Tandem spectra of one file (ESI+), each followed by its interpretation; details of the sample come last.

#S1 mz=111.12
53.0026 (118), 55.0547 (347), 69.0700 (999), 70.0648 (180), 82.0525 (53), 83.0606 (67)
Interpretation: Not annotated. Elutes at 10.5 min.

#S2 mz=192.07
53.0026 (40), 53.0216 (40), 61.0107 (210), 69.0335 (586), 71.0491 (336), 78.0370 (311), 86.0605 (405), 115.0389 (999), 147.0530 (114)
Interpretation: By mass alone: 115.0389 C5H7O3+, 86.0605 C4H8NO+, 71.0491 C4H7O+, 69.0335 C4H5O+. Elutes at 10.5 min.

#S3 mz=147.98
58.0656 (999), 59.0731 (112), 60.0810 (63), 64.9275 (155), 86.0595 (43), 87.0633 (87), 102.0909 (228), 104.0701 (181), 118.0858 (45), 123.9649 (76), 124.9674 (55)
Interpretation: Reads as inorganic or metal-containing ion. This scan alone may not settle the call. Elutes at 10.4 min.

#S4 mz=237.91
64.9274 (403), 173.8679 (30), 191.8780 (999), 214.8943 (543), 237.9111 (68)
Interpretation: Reads as inorganic or metal-containing ion. Elutes at 10.5 min.

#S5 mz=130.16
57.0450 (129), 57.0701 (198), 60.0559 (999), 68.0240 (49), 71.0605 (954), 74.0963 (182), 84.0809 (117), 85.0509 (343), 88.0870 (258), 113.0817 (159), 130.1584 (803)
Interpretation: By mass alone: 74.0963 C4H12N+, 57.0701 C4H9+. Elutes at 10.5 min.

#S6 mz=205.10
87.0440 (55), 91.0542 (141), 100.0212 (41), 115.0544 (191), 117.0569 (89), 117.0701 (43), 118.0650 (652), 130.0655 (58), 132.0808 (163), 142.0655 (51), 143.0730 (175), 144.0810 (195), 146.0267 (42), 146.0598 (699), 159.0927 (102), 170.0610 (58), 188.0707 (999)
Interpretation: By mass alone: 115.0544 C9H7+, 91.0542 C7H7+, 87.0440 C4H7O2+. Elutes at 10.5 min.

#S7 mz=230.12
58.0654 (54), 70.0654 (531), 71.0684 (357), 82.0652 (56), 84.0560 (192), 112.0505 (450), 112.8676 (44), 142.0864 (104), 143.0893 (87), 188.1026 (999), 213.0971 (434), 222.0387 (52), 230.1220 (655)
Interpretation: By mass alone: 142.0864 C7H12NO2+, 82.0652 C5H8N+, 70.0654 C4H8N+, 58.0654 C3H8N+. Possible markers: 70.0654 (proline immonium). Elutes at 10.4 min.

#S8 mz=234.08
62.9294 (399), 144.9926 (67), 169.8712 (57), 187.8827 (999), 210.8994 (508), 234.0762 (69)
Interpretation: Reads as inorganic or metal-containing ion. Elutes at 10.5 min.

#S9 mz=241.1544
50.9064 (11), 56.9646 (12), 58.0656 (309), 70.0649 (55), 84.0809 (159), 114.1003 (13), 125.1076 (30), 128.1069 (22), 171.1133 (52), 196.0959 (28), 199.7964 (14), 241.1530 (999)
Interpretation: By mass alone: 171.1133 C8H15N2O2+, 128.1069 C7H14NO+, 125.1076 C7H13N2+, 84.0809 C5H10N+, 70.0649 C4H8N+. Possible markers: 84.0809 (lysine or pipecolate immonium), 70.0649 (proline immonium). Elutes at 10.5 min.

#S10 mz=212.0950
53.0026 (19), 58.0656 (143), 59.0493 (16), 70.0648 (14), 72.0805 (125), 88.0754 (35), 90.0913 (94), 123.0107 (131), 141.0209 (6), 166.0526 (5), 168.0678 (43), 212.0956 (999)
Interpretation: By mass alone: 90.0913 C4H12NO+, 88.0754 C4H10NO+, 72.0805 C4H10N+, 70.0648 C4H8N+, 59.0493 C3H7O+, 58.0656 C3H8N+. Elutes at 10.4 min.

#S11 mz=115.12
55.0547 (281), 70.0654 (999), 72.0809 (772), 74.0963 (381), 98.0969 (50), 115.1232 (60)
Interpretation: No annotation. Elutes at 10.4 min.

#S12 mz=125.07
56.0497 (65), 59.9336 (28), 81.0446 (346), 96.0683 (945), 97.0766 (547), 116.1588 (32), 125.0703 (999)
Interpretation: By mass alone: 81.0446 C4H5N2+, 56.0497 C3H6N+. Elutes at 10.5 min.

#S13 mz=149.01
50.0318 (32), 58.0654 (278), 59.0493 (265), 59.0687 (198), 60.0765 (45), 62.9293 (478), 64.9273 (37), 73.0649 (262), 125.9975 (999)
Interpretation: Unknown. Elutes at 10.3 min.

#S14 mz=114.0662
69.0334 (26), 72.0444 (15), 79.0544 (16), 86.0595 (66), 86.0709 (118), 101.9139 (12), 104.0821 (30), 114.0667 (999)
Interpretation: By mass alone: 86.0709 C3H8N3+, 72.0444 C3H6NO+, 69.0334 C4H5O+. Elutes at 10.5 min.

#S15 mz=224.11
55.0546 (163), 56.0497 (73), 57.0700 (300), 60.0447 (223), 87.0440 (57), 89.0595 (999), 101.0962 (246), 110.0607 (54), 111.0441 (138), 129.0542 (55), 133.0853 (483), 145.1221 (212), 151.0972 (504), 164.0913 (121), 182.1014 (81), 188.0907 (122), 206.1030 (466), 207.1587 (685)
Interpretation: By mass alone: 60.0447 C2H6NO+, 57.0700 C4H9+, 56.0497 C3H6N+, 55.0546 C4H7+. Elutes at 10.4 min.

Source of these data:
Organism: Homo sapiens
MS platform: Q Exactive
Sample: clinical group: resistant hypertension patients; smoking: ExSmoker; extract: chloroform/methanol/water (1:3:1); material: urine; method: pHILIC, Q Exactive, positive mode MS/MS
Title: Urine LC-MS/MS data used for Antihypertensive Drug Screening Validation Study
